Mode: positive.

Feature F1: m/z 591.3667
126.021:35[C2H8NO3S+] 236.058:18[C8H14NO5S+] 253.194:67[C19H25+] 264.091:17[C10H18NO5S+] 321.256:24 377.280:26 395.288:15 502.297:66[C29H44NO4S+ loss of H11NO4] 503.302:22 520.308:100[C29H46NO5S+ loss of H9NO3] 521.312:35 538.320:25[C29H48NO6S+ loss of 2 H2O + NH3] 558.256:12 576.266:24
Identity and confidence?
[M+NH4]+ of C29H51NO8S; best candidate, uncertain: CC(CCC(O)C(C)C(=O)NCCS(=O)(=O)O)C1CCC2C3C(O)CC4CC(O)CCC4(C)C3CC(O)C12C. Class: Steroids and steroid derivatives. (p = 0.58). Elutes at 4.5 min.
Structure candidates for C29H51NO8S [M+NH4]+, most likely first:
- CC(CCC(O)C(C)C(=O)NCCS(=O)(=O)O)C1CCC2C3C(O)CC4CC(O)CCC4(C)C3CC(O)C12C: 58%
- none of these: 42%

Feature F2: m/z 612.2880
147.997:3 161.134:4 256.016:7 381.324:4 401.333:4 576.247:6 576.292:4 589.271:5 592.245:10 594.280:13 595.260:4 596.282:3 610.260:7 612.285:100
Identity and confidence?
Precursor loses NH3 to 595.260, H2O to 594.280. No confident formula. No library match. Elutes at 4.6 min.

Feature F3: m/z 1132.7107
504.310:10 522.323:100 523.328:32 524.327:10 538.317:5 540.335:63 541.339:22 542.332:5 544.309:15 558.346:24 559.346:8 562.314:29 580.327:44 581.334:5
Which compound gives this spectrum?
Composition C58H106N3O14S2+; not identified further. Another ion of the same compound would help confirm this. Some main peaks are unassigned, so the spectrum may be mixed. Elutes at 4.9 min.

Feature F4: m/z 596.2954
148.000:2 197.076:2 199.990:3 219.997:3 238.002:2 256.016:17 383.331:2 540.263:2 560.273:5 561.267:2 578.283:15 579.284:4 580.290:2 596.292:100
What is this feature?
Precursor loses H2O to 578.283, 2 H2O to 560.273. No confident formula. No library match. Elutes at 4.9 min.

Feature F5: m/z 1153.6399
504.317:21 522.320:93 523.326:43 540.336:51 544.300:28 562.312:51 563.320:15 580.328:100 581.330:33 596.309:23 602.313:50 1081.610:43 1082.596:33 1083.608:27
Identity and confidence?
Tentative composition C58H102KN2O14S2+. Another ion of the same compound would help confirm this. Some main peaks are unassigned, so the spectrum may be mixed. Elutes at 5.0 min.

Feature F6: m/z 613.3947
141.017:25[C6H5O4+] 161.132:13[C12H17+] 189.165:15[C14H21+] 201.164:18[C15H21+] 215.180:23[C16H23+] 241.197:17 255.211:31[C19H27+] 283.240:21[C21H31+] 365.316:24 383.328:100[C27H43O+] 384.331:28 401.338:55[C27H45O2+] 402.346:21 576.240:15
What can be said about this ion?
Ion C33H57O10+, likely [M+H]+ of C33H56O10; structure open. Class: Steroids and steroid derivatives. (p = 0.87). Elutes at 5.1 min.

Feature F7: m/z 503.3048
159.116:9[C12H15+] 173.132:8[C13H17+] 184.075:10 213.161:11 227.191:8 241.195:8 243.210:8[C18H27+] 255.210:9[C19H27+] 281.226:9[C18H33S+] 327.159:9[C17H27O4S+] 351.306:100[C23H43S+] 352.305:34 369.314:11[C23H45OS+] 449.269:20[C26H41O4S+ loss of 3 H2O]
Identity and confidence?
Ion C26H47O7S+, likely [M+H]+ of C26H46O7S; structure open. Class: Steroids and steroid derivatives. (p = 0.89). Elutes at 5.2 min.
Structure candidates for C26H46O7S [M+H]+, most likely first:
- CCC1C(O)C2C3CCC(C(C)CCCOS(=O)(=O)O)C3(C)CC(O)C2C2(C)CCC(O)CC12: 10%
- CCC(CCC(C)C1CCC2C3C(O)CC4CC(O)CCC4(C)C3CC(O)C12C)OS(=O)(=O)O (in silico): 7%
- CC(CCCCCOS(=O)(=O)O)C1CCC2C3C(O)CC4CC(O)CCC4(C)C3CC(O)C12C (in silico): 3%
- none of these: 80%

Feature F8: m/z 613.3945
141.018:20[C6H5O4+] 213.164:10[C16H21+] 227.180:7[C17H23+] 253.195:9[C19H25+] 255.211:12[C19H27+] 365.318:8 383.329:100[C27H43O+] 384.332:31 401.341:36[C27H45O2+] 402.343:12 541.353:9[C33H49O6+ loss of H8O4] 559.362:28[C33H51O7+ loss of 3 H2O] 560.366:10 577.373:7[C33H53O8+ loss of 2 H2O]
Best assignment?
Tentatively cholestane-3,7,12,25-tetrol-3-glucuronide, CC(CCCC(C)(C)O)C1CCC2C3C(O)CC4CC(OC5OC(C(=O)O)C(O)C(O)C5O)CCC4(C)C3CC(O)C12C or a related isomer (C33H56O10, [M+H]+). Class: Steroids and steroid derivatives. (p = 0.51). Elutes at 5.3 min.
Structure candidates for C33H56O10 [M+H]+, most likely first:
- cholestane-3,7,12,25-tetrol-3-glucuronide, CC(CCCC(C)(C)O)C1CCC2C3C(O)CC4CC(OC5OC(C(=O)O)C(O)C(O)C5O)CCC4(C)C3CC(O)C12C: 19%
- none of these: 81%

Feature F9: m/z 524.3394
126.021:55[C2H8NO3S+] 147.116:41[C11H15+] 149.132:34[C11H17+] 159.118:31[C9H19S+] 161.133:44[C12H17+] 175.147:43[C13H19+] 189.162:34[C14H21+] 201.163:94[C15H21+] 215.179:89[C16H23+] 243.209:29[C18H27+] 250.109:43[C10H20NO4S+] 381.313:74[C27H41O+] 506.330:100[C29H48NO4S+ loss of H2O] 507.333:27
What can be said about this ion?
Tentatively 3alpha,7alpha-dihydroxy-5beta-cholestan-26-oyl taurine, CC(CCCC(C)C1CCC2C3C(O)CC4CC(O)CCC4(C)C3CCC12C)C(=O)NCCS(=O)(=O)O or a related isomer (C29H51NO6S, [M+H-H2O]+). Class: Steroids and steroid derivatives. (p = 0.51). Elutes at 5.3 min.
Structure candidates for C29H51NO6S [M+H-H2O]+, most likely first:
- 3alpha,7alpha-dihydroxy-5beta-cholestan-26-oyl taurine, CC(CCCC(C)C1CCC2C3C(O)CC4CC(O)CCC4(C)C3CCC12C)C(=O)NCCS(=O)(=O)O: 41%
- none of these: 59%

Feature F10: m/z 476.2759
98.982:7 105.070:8[C8H9+] 109.102:10 121.099:14 133.101:11[C10H13+] 135.116:8[C10H15+] 149.132:12[C11H17+] 161.133:8[C12H17+] 184.074:6 261.217:9 304.264:43[C20H34NO+] 305.262:10 335.257:100[C21H35O3+] 336.263:21
What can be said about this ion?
Composition C23H43NO7P+; not identified further. Class: Glycerophospholipids. A better scan would help confirm this. (p = 0.94). Elutes at 5.5 min.

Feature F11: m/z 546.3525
95.089:6 104.106:24[C5H14NO+] 146.982:100[C2H5NaO4P+] 184.072:74 185.078:8 267.269:6[C18H35O+] 339.291:10 341.306:77[C21H41O3+] 342.304:18 485.267:36 486.240:6 487.275:29[C23H45NaO7P+ loss of C3H9N] 488.279:11 546.351:11[C26H54NNaO7P+ precursor]
Annotation?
Likely the lipid LPC 18:0 (C26H54NO7P, [M+Na]+). (p = 0.75). Elutes at 6.3 min.

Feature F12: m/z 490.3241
115.057:4 120.963:5 184.071:7 367.317:21[C21H44NaO3+] 429.280:12 447.171:9 447.215:5 447.283:100[C21H45NaO6P+ loss of C2H5N] 448.282:24[C20H44NNaO6P+ loss of C3H6] 449.270:4 487.305:6 487.346:10 488.333:11 490.325:9[C23H50NNaO6P+ precursor]
Which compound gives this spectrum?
Tentatively the lipid LPE O-18:0 (C23H50NO6P, [M+Na]+). (p = 0.51). Elutes at 6.6 min.

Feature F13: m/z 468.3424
98.985:14[H4O4P+] 109.099:4 155.010:7[C3H8O5P+] 173.022:4 184.076:16 294.313:100[C20H40N+] 295.313:25 296.319:6 312.325:24[C20H42NO+] 313.338:5 392.291:8[C20H43NO4P+ loss of C3H8O2] 448.317:4 466.301:4 466.329:4
What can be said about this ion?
Likely the lipid LPE O-18:0 (C23H50NO6P, [M+H]+). (p = 0.85). Elutes at 6.6 min.

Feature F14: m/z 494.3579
98.981:6 104.106:14[C5H14NO+] 125.001:7 184.073:100[C5H15NO4P+] 185.075:4 355.320:12[C22H43O3+] 356.324:3
Which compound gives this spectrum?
Ion C25H53NO6P+, likely [M+H]+ of C25H52NO6P; structure open. Class: Glycerophospholipids. (p = 0.95). Elutes at 6.6 min.

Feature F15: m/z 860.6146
146.979:100 164.994:18[C4H6O5P+] 184.070:40 655.563:28[C43H75O4+] 656.577:14 677.480:17 677.547:95 678.546:32 679.559:12 793.573:51[C46H82O8P+ loss of C4H5N] 794.588:25 801.544:61[C47H78O8P+ loss of C3H9N] 802.529:28[C46H77NO8P+ loss of C4H10] 860.616:63[C50H87NO8P+ precursor]
What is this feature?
Tentative composition C50H87NO8P+. Class: Glycerophospholipids. (p = 0.76). Elutes at 7.8 min.

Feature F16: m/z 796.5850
146.981:14 184.073:100[C5H15NO4P+] 185.075:5 589.547:7 613.515:3 627.527:4 735.533:15[C43H76O7P+ loss of C2H7NO] 736.544:6 737.471:4 737.518:4 751.519:3 782.570:5[C44H81NO8P+ loss of CH2] 783.566:4 794.601:22
Which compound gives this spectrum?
Tentative composition C45H83NO8P+. Elutes at 8.0 min.

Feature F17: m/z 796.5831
146.982:14 184.072:100[C5H15NO4P+] 185.075:4 735.509:5 735.539:5 736.536:4 737.481:3 751.510:3 752.546:3 782.563:8[C44H81NO8P+ loss of CH2] 783.566:3 788.614:5 794.602:11 796.583:6[C45H83NO8P+ precursor]
Annotation?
Tentative composition C45H83NO8P+. Elutes at 8.2 min.

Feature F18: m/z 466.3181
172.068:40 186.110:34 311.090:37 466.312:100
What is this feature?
Tentative composition C26H44NO6+. Another ion of the same compound would help confirm this. Elutes at 8.3 min.

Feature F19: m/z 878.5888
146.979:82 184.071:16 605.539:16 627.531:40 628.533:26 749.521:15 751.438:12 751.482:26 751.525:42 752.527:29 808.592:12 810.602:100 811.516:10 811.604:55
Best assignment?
Tentative composition C47H86NNaO10P+. Another ion of the same compound would help confirm this. (p = 0.68). Elutes at 8.4 min.

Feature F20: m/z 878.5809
146.980:100[C2H5NaO4P+] 504.332:13[C29H46NO6+] 605.553:20[C39H73O4+] 625.505:9 627.531:49 628.525:32 751.528:44 752.519:22 808.565:11 809.586:10 810.555:50 810.606:90 811.599:59 812.609:23
What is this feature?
Tentative composition C47H86NNaO10P+. Another ion of the same compound would help confirm this. (p = 0.60). Elutes at 8.4 min.

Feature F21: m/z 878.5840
146.981:87[C2H5NaO4P+] 605.551:21 606.553:10 625.515:8 627.530:43 628.536:27 751.524:43 752.462:7 752.533:21 753.533:9 808.576:14 810.597:100 811.607:34 812.598:13
Annotation?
Tentative composition C47H86NNaO10P+. Another ion of the same compound would help confirm this. (p = 0.57). Elutes at 8.9 min.

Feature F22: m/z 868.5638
146.982:100[C2H5NaO4P+] 164.991:18[C2H7NaO5P+] 605.538:17 627.535:48 628.523:15 751.451:22[C39H69NaO10P+] 751.524:59 752.518:21 753.533:15 802.541:13 810.605:92 811.583:43 812.599:14 868.555:12[C45H84NNaO11P+ precursor]
Which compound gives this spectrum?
Tentative composition C45H84NNaO11P+. Another ion of the same compound would help confirm this. (p = 0.56). Elutes at 9.2 min.

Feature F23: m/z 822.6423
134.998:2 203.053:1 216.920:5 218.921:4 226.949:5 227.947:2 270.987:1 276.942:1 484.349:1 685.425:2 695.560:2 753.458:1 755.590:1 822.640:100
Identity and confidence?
Tentative composition C46H89NNaO9+. A better scan would help confirm this. Elutes at 10.1 min.

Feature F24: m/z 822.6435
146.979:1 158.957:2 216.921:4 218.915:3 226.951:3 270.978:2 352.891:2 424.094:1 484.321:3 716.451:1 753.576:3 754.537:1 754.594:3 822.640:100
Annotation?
Tentative composition C46H89NNaO9+. A better scan would help confirm this. Elutes at 10.1 min.

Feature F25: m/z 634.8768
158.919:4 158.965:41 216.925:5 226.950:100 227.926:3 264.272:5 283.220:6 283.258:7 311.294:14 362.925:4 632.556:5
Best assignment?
Reads as inorganic or metal-containing ion. (p = 0.80). Elutes at 10.2 min.

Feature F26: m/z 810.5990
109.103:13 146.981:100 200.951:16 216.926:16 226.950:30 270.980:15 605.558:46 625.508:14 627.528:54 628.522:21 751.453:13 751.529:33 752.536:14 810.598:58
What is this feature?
Tentative composition C46H85NO8P+. Elutes at 10.3 min.

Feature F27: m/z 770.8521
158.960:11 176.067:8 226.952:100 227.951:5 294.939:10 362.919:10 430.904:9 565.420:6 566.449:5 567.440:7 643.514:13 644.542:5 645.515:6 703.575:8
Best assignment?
Reads as salt cluster ion (C11H7O18F6Na10+). (p = 0.90). Elutes at 10.4 min.

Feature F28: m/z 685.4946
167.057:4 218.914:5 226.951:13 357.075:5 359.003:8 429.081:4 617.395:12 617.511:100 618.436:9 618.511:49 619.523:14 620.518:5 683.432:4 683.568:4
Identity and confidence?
Reads as inorganic or metal-containing ion. A better scan would help confirm this. (p = 0.54). Elutes at 10.4 min.

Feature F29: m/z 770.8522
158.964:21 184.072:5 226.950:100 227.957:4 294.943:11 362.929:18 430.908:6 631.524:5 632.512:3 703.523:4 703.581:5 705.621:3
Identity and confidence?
Reads as salt cluster ion (C11H7O18F6Na10+). (p = 0.90). Elutes at 10.6 min.

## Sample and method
Source given for the study: animalia
Instrument: maXis
Preparation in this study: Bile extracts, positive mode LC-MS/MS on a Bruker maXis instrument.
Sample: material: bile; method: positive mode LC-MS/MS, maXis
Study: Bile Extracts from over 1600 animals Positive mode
Keywords: Bile Acids, Animals, Bile Salts
